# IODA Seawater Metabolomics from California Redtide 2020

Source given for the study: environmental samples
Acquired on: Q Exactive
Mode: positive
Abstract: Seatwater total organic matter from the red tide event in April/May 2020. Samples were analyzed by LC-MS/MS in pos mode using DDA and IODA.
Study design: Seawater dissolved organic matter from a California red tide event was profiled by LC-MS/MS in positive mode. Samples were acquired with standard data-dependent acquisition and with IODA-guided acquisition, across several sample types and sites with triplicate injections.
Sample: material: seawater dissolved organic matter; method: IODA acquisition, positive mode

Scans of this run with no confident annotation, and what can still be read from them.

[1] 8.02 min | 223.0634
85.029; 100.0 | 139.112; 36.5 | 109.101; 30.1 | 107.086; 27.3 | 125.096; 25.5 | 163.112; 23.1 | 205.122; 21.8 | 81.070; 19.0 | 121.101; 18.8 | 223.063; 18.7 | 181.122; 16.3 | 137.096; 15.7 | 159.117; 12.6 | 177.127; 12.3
Low-mass fragments fit 125.096 C8H13O+, 107.086 C8H11+, 85.029 C4H5O2+, 81.070 C6H9+.

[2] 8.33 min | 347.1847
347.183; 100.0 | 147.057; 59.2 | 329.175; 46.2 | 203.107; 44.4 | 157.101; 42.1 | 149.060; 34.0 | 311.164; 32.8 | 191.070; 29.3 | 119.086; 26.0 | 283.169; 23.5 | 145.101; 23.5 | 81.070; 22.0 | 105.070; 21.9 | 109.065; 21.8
Precursor loses H2O to 329.175, 2 H2O to 311.164, CH2O2 + H2O to 283.169. Low-mass fragments fit 157.101 C12H13+, 119.086 C9H11+, 109.065 C7H9O+, 105.070 C8H9+, 81.070 C6H9+.

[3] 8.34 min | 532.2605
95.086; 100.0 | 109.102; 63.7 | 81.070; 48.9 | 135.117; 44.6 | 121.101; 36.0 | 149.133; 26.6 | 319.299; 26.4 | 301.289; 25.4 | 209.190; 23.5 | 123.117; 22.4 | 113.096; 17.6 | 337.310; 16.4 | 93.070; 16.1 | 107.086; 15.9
Low-mass fragments fit 149.133 C11H17+, 135.117 C10H15+, 123.117 C9H15+, 113.096 C7H13O+, 109.102 C8H13+, 107.086 C8H11+, 95.086 C7H11+, 93.070 C7H9+, 81.070 C6H9+.

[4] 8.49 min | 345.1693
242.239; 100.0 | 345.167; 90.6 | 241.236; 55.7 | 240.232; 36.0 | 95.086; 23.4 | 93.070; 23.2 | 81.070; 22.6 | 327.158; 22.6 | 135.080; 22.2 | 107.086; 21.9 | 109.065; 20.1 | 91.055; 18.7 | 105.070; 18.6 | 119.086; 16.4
Precursor loses H2O to 327.158. Low-mass fragments fit 135.080 C9H11O+, 119.086 C9H11+, 109.065 C7H9O+, 107.086 C8H11+, 105.070 C8H9+, 95.086 C7H11+, 93.070 C7H9+, 91.055 C7H7+, 81.070 C6H9+.

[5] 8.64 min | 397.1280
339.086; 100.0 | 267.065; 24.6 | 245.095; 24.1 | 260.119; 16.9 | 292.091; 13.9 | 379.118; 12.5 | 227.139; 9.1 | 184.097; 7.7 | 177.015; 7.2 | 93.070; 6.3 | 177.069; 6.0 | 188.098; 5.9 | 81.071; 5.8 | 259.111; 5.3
Precursor loses H2O to 379.118. Low-mass fragments fit 93.070 C7H9+, 81.071 C6H9+.

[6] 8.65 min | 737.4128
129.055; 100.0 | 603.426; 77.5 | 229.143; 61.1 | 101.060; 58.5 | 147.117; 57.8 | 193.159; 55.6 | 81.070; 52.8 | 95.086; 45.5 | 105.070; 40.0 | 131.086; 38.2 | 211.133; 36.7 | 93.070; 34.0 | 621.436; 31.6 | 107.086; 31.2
Tentative formulas, best first: C39H61O13+ (score 0.13, explains 100%). Low-mass fragments fit 147.117 C11H15+, 129.055 C6H9O3+, 107.086 C8H11+, 105.070 C8H9+, 101.060 C5H9O2+, 95.086 C7H11+, 93.070 C7H9+, 81.070 C6H9+.

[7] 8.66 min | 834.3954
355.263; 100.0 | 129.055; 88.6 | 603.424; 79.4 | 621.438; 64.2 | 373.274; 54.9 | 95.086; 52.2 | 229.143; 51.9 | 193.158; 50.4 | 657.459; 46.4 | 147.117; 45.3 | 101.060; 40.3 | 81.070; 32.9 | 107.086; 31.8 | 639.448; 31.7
Low-mass fragments fit 147.117 C11H15+, 129.055 C6H9O3+, 107.086 C8H11+, 101.060 C5H9O2+, 95.086 C7H11+, 81.070 C6H9+.

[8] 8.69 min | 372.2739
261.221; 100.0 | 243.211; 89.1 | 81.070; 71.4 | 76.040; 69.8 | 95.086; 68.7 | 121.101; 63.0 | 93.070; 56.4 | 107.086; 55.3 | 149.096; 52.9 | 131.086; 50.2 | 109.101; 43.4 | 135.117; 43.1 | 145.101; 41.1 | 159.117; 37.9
Tentatively the lipid FA 18:1;O2 amide of glycine (C20H37NO5, [M+H]+). Estimated probability 0.76.
Peak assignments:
76.040 C2H6NO2+
81.070 C6H9+
93.070 C7H9+
95.086 C7H11+
107.086 C8H11+
109.101 C8H13+
135.117 C10H15+
149.096 C10H13O+
159.117 C12H15+
243.211 C18H27+
261.221 C18H29O+

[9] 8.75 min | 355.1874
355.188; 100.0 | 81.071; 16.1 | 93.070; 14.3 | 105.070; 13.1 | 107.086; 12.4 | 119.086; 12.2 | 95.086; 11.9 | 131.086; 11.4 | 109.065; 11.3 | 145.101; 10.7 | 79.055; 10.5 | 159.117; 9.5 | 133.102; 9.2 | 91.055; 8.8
Ion C20H28NaO4+, likely [M+Na]+ of C20H28O4; structure open. This scan alone may not settle the call. Estimated probability 0.78.
Peak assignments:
79.055 C6H7+
81.071 C6H9+
91.055 C7H7+
93.070 C7H9+
95.086 C7H11+
105.070 C8H9+
107.086 C8H11+
109.065 C7H9O+
119.086 C9H11+
159.117 C12H15+
355.188 precursor

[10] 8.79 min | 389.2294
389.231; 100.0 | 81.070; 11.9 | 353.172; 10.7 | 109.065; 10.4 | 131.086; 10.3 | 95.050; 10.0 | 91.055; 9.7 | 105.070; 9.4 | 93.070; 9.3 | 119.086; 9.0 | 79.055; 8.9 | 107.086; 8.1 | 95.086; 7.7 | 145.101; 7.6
Tentative composition C21H34NaO5+. The call may need more than this one scan. Estimated probability 0.57.
Peak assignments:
79.055 C6H7+
81.070 C6H9+
91.055 C7H7+
93.070 C7H9+
95.050 C6H7O+
95.086 C7H11+
105.070 C8H9+
107.086 C8H11+
109.065 C7H9O+
119.086 C9H11+
389.231 precursor

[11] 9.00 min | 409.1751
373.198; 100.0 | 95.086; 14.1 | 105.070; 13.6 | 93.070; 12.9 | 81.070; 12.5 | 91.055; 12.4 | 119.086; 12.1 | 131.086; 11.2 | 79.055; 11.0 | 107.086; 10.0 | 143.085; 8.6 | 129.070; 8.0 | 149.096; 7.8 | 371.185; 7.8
Precursor loses HCl to 373.198. Low-mass fragments fit 149.096 C10H13O+, 143.085 C11H11+, 129.070 C10H9+, 119.086 C9H11+, 107.086 C8H11+, 105.070 C8H9+, 95.086 C7H11+, 93.070 C7H9+, 91.055 C7H7+, 81.070 C6H9+, 79.055 C6H7+.

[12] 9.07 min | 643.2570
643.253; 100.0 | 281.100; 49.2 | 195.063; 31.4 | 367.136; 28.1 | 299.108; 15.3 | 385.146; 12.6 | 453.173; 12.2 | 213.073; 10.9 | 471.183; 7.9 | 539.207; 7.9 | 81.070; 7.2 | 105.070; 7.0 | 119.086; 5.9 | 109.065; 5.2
Low-mass fragments fit 119.086 C9H11+, 109.065 C7H9O+, 105.070 C8H9+, 81.070 C6H9+.

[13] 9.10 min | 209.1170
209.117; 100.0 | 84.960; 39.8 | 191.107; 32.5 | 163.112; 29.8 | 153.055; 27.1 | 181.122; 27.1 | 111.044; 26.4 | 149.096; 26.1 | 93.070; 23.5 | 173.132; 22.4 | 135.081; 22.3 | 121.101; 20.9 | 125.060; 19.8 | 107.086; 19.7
Ion formula C12H17O3+; adduct and structure open. Estimated probability 0.99.
Peak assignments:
93.070 C7H9+
107.086 C8H11+
111.044 C6H7O2+
125.060 C7H9O2+
135.081 C9H11O+
149.096 C10H13O+
153.055 C8H9O3+
163.112 C11H15O+
181.122 C11H17O2+
191.107 C12H15O2+
209.117 precursor

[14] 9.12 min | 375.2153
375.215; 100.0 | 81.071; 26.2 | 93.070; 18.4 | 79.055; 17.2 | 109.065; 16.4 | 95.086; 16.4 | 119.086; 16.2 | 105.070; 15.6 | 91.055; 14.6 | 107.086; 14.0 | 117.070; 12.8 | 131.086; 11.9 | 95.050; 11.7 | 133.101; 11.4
Ion C20H32NaO5+, likely [M+Na]+ of C20H32O5; structure open. Another ion of the same compound would help confirm this. Estimated probability 0.72.
Peak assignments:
79.055 C6H7+
81.071 C6H9+
91.055 C7H7+
93.070 C7H9+
95.050 C6H7O+
95.086 C7H11+
105.070 C8H9+
107.086 C8H11+
109.065 C7H9O+
117.070 C9H9+
119.086 C9H11+
375.215 precursor

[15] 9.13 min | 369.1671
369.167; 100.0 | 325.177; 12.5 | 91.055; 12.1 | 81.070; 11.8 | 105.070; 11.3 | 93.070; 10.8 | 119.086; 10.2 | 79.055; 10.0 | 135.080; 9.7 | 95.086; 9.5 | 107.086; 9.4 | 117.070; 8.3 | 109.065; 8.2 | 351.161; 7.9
Ion C20H26NaO5+, likely [M+Na]+ of C20H26O5; structure open. This scan alone may not settle the call. Estimated probability 0.87.
Peak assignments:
79.055 C6H7+
81.070 C6H9+
91.055 C7H7+
93.070 C7H9+
95.086 C7H11+
105.070 C8H9+
107.086 C8H11+
109.065 C7H9O+
117.070 C9H9+
119.086 C9H11+
135.080 C9H11O+
325.177 C19H26NaO3+
369.167 precursor

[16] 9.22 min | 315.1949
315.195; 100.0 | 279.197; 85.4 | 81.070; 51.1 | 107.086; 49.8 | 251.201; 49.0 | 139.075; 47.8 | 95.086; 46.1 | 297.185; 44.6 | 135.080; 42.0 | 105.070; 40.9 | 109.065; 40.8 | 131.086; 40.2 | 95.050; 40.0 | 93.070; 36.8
Ion formula C20H27O3+; adduct and structure open. Estimated probability 1.00.
Peak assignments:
81.070 C6H9+
93.070 C7H9+
95.050 C6H7O+
95.086 C7H11+
105.070 C8H9+
107.086 C8H11+
109.065 C7H9O+
135.080 C9H11O+
139.075 C8H11O2+
297.185 C20H25O2+
315.195 precursor

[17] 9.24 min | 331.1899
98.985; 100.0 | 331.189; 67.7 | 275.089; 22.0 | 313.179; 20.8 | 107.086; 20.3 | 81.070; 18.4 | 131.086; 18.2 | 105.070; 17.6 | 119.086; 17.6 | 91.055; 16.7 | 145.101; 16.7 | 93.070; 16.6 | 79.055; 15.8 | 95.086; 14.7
Ion formula C20H27O4+; adduct and structure open. Estimated probability 0.99.
Peak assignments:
79.055 C6H7+
81.070 C6H9+
91.055 C7H7+
93.070 C7H9+
95.086 C7H11+
105.070 C8H9+
107.086 C8H11+
119.086 C9H11+
313.179 C20H25O3+
331.189 precursor

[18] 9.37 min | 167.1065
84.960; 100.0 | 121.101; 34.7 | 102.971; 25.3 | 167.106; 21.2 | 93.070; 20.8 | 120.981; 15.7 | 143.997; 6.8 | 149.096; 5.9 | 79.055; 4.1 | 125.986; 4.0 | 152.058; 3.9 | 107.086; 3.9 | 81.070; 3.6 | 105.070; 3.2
Ion formula C10H15O2+; adduct and structure open. Some main peaks are unassigned, so the spectrum may be mixed.

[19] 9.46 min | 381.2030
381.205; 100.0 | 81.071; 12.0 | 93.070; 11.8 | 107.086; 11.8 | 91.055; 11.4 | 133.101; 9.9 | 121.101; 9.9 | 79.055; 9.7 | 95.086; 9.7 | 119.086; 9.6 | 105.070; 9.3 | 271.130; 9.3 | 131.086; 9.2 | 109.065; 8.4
Tentative composition C22H30NaO4+. Estimated probability 0.87.
Structure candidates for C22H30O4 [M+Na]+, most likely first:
Canrenoic acid, CC12CCC(=O)C=C1C=CC1C2CCC2(C)C1CCC2(O)CCC(=O)O 25%
other 75%
Peak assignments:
79.055 C6H7+
81.071 C6H9+
91.055 C7H7+
93.070 C7H9+
95.086 C7H11+
105.070 C8H9+
107.086 C8H11+
109.065 C7H9O+
119.086 C9H11+
271.130 C15H20NaO3+
381.205 precursor

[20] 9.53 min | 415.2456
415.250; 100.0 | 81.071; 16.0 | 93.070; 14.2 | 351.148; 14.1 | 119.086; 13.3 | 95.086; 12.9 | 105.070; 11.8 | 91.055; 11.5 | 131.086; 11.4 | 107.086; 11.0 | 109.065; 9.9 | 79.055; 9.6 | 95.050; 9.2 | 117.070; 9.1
Low-mass fragments fit 119.086 C9H11+, 117.070 C9H9+, 109.065 C7H9O+, 107.086 C8H11+, 105.070 C8H9+, 95.086 C7H11+, 95.050 C6H7O+, 93.070 C7H9+, 91.055 C7H7+, 81.071 C6H9+.

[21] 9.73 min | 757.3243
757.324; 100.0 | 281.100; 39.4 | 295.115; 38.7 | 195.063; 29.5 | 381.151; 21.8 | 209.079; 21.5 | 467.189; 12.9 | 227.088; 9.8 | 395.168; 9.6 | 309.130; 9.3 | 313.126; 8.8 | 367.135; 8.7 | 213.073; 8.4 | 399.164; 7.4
Ion C34H54NaO17+, likely [M+Na]+ of C34H54O17; structure open. Likely class: Carboxylic acids and derivatives. Estimated probability 0.89.
Peak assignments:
195.063 C8H12NaO4+
209.079 C9H14NaO4+
213.073 C8H14NaO5+
227.088 C9H16NaO5+
281.100 C12H18NaO6+
295.115 C13H20NaO6+
309.130 C14H22NaO6+
313.126 C13H22NaO7+
381.151 C17H26NaO8+
395.168 C18H28NaO8+
399.164 C17H28NaO9+
467.189 C21H32NaO10+
757.324 precursor

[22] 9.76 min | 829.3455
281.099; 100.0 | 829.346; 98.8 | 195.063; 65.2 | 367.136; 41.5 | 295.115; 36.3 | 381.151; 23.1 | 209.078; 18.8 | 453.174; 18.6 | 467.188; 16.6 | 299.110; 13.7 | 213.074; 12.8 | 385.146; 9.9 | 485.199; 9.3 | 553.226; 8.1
Tentative composition C37H58NaO19+. Estimated probability 0.59.
Peak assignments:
195.063 C8H12NaO4+
209.078 C9H14NaO4+
213.074 C8H14NaO5+
281.099 C12H18NaO6+
295.115 C13H20NaO6+
299.110 C12H20NaO7+
367.136 C16H24NaO8+
381.151 C17H26NaO8+
385.146 C16H26NaO9+
453.174 C20H30NaO10+
467.188 C21H32NaO10+
485.199 C21H34NaO11+
553.226 C25H38NaO12+
829.346 precursor

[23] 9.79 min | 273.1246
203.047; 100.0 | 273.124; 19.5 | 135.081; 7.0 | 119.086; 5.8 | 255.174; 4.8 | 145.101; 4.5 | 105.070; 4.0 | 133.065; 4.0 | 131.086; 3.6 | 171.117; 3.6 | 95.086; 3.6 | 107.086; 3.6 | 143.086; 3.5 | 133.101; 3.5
Tentative formulas, best first: C13H22O4P+ (score 0.13, explains 88%). Low-mass fragments fit 135.081 C9H11O+, 119.086 C9H11+.

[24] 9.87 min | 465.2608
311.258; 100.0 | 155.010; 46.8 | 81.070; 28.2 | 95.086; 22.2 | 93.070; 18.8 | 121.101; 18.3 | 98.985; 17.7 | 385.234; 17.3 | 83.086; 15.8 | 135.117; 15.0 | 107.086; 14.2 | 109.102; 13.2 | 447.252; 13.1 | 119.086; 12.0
Tentative composition C22H42O8P+. Estimated probability 0.81.
Peak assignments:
81.070 C6H9+
83.086 C6H11+
93.070 C7H9+
95.086 C7H11+
98.985 H4O4P+
107.086 C8H11+
109.102 C8H13+
119.086 C9H11+
135.117 C10H15+
155.010 C3H8O5P+
311.258 C19H35O3+
385.234 C17H38O7P+
447.252 C22H40O7P+

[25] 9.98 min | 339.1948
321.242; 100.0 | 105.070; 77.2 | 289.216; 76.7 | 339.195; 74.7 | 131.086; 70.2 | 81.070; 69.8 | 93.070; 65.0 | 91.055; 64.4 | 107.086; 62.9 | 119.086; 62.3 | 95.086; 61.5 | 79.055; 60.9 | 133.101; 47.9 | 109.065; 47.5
Ion formula C22H27O3+; adduct and structure open. Estimated probability 1.00.
Peak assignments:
79.055 C6H7+
81.070 C6H9+
91.055 C7H7+
93.070 C7H9+
95.086 C7H11+
105.070 C8H9+
107.086 C8H11+
109.065 C7H9O+
119.086 C9H11+
339.195 precursor

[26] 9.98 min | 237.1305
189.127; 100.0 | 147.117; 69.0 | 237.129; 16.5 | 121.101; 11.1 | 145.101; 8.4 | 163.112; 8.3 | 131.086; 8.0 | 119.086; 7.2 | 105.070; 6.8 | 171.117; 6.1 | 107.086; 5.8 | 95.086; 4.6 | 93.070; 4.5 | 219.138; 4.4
Ion C14H21OS+, likely [M+H]+ of C14H20OS; structure open. Estimated probability 0.84.
Peak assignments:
93.070 C7H9+
95.086 C7H11+
105.070 C8H9+
107.086 C8H11+
119.086 C9H11+
147.117 C11H15+
163.112 C11H15O+
171.117 C13H15+
189.127 C13H17O+
237.129 precursor

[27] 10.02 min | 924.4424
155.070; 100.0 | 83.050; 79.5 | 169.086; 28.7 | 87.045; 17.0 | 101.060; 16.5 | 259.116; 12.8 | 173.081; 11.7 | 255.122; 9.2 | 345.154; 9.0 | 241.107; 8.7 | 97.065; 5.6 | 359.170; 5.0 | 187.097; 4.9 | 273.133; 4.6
Tentative composition C42H70NO21+. Estimated probability 0.68.
Peak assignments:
83.050 C5H7O+
87.045 C4H7O2+
97.065 C6H9O+
101.060 C5H9O2+
155.070 C8H11O3+
169.086 C9H13O3+
173.081 C8H13O4+
187.097 C9H15O4+
241.107 C12H17O5+
273.133 C13H21O6+
345.154 C16H25O8+
359.170 C17H27O8+

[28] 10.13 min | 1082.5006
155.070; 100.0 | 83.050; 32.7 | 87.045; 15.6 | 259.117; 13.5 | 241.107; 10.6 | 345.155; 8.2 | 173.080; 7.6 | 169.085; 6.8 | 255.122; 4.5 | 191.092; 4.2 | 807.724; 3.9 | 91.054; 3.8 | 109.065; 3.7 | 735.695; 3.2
Tentative composition C49H80NO25+. Estimated probability 0.53.
Peak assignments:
83.050 C5H7O+
87.045 C4H7O2+
155.070 C8H11O3+
169.085 C9H13O3+
173.080 C8H13O4+
191.092 C8H15O5+
241.107 C12H17O5+
255.122 C13H19O5+
345.155 C16H25O8+

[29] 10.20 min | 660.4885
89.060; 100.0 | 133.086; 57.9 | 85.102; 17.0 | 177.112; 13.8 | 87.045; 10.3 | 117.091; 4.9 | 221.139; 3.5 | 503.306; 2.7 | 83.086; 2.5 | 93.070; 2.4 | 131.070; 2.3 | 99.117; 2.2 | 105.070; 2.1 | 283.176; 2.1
Tentatively CCCCCCCCCCOCCOCCOCCOCCOCCOCCOCCOCCOCCOCCOCCO or a related isomer (C32H66O12, [M+NH4]+). Likely class: Organooxygen compounds. Estimated probability 0.59.
Structure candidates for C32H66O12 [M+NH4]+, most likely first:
CCCCCCCCCCOCCOCCOCCOCCOCCOCCOCCOCCOCCOCCOCCO 59%
other 41%
Peak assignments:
85.102 C6H13+
87.045 C4H7O2+
89.060 C4H9O2+
117.091 C6H13O2+
177.112 C8H17O4+
